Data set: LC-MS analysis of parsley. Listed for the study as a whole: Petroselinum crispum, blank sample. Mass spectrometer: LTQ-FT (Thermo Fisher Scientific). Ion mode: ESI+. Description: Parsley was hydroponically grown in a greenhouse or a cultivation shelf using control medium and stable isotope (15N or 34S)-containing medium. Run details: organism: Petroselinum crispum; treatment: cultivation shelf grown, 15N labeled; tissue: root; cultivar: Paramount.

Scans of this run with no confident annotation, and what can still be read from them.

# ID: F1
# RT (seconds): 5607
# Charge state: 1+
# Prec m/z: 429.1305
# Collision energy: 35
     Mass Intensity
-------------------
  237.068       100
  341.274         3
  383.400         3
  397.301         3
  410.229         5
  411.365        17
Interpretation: Ranked ion formulas (unconfirmed): C19H26O9P+ 0.17.

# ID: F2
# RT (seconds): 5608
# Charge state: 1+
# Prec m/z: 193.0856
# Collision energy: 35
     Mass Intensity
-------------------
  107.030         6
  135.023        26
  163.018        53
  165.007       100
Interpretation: Ion formula probably C11H13O3+. A better scan would help confirm this. Some main peaks are unassigned, so the spectrum may be mixed.

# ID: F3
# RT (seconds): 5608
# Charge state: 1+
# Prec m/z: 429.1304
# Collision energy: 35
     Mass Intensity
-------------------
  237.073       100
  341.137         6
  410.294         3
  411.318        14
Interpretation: Ranked ion formulas (unconfirmed): C24H22NaO6+ 0.41; C22H25N2O3S2+ 0.12.

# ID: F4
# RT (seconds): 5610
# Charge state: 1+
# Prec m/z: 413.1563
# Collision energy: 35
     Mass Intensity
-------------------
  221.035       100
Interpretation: Ion formula C21H26NaO7+; adduct and structure open. A better scan would help confirm this.

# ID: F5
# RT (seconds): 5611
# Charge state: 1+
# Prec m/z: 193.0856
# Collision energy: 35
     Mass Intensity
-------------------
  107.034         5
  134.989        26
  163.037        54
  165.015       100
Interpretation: Ion formula probably C11H13O3+. A better scan would help confirm this. Some main peaks are unassigned, so the spectrum may be mixed.

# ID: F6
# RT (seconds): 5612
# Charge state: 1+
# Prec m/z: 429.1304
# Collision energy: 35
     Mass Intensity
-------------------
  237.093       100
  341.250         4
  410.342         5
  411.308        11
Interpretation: Ranked ion formulas (unconfirmed): C22H25N2O3S2+ 0.31.

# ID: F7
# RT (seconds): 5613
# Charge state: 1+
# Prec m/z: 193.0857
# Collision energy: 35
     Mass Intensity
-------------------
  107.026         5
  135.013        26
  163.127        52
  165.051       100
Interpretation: Ion formula probably C11H13O3+. A better scan would help confirm this. Some main peaks are unassigned, so the spectrum may be mixed.

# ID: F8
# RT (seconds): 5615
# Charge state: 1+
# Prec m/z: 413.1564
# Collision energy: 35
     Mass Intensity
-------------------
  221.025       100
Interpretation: Ion formula C21H26NaO7+; adduct and structure open. A better scan would help confirm this.

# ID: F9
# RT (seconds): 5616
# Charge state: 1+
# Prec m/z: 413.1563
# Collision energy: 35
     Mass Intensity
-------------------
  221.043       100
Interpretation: Ion formula C21H26NaO7+; adduct and structure open. A better scan would help confirm this.
Annotated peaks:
  221.043 C9H10NaO5+

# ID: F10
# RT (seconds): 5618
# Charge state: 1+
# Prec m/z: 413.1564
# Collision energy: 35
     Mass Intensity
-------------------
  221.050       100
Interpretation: Ion formula C21H26NaO7+; adduct and structure open. A better scan would help confirm this. Some main peaks are unassigned, so the spectrum may be mixed.

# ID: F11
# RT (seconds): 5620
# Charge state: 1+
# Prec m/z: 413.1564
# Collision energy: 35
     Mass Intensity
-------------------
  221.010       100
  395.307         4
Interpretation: Ion formula C21H26NaO7+; adduct and structure open. A better scan would help confirm this. Some main peaks are unassigned, so the spectrum may be mixed.

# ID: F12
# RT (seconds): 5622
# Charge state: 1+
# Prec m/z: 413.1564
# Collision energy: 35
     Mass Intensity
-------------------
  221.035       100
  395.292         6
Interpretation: Ion formula C21H26NaO7+; adduct and structure open. A better scan would help confirm this.

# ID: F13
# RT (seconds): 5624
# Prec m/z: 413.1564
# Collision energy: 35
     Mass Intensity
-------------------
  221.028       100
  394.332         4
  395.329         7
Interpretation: Ion formula C21H26NaO7+; adduct and structure open. A better scan would help confirm this. Some main peaks are unassigned, so the spectrum may be mixed.

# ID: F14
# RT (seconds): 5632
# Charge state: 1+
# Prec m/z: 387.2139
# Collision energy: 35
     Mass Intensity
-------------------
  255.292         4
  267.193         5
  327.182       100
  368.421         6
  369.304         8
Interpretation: Ion formula probably C21H32NaO5+. A better scan would help confirm this. Some main peaks are unassigned, so the spectrum may be mixed.

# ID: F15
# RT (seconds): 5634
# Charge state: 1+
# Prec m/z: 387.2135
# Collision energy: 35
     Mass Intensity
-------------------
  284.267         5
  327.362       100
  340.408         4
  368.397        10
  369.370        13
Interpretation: Ion formula probably C21H32NaO5+. A better scan would help confirm this. Some main peaks are unassigned, so the spectrum may be mixed.
